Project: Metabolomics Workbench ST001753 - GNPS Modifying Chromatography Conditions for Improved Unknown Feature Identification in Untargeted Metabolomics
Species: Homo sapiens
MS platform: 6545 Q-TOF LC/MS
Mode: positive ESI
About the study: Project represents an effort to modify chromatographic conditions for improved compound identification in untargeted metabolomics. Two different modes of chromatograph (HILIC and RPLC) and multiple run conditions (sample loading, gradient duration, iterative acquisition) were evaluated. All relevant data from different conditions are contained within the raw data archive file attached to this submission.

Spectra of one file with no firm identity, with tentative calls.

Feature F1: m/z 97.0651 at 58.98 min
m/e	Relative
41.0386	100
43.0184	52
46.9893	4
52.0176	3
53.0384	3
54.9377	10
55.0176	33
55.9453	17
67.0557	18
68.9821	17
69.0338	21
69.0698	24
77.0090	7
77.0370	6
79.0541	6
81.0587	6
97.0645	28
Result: Ion C6H9O+, likely [M+H]+ of C6H8O; structure open.
Assigned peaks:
41.0386 C3H5+ (C3H4O lost)
43.0184 C2H3O+ (C4H6 lost)
55.0176 C3H3O+ (C3H6 lost)
69.0338 C4H5O+ (C2H4 lost)
69.0698 C5H9+ (CO lost)
79.0541 C6H7+ (H2O lost)
97.0645 precursor

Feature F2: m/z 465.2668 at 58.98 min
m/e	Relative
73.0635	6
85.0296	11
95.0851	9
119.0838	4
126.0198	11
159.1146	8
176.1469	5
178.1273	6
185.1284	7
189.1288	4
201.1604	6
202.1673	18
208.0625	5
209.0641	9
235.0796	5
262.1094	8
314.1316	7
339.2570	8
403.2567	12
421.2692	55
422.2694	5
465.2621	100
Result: Fragments with one fitting formula: 95.0851 C7H11+. No formula scored well. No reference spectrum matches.

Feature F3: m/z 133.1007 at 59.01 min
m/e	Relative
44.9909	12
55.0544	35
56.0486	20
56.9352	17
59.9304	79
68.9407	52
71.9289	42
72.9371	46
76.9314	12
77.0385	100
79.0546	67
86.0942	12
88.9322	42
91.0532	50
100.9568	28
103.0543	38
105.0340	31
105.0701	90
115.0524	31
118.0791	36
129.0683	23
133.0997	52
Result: Composition C10H13+; not identified further.
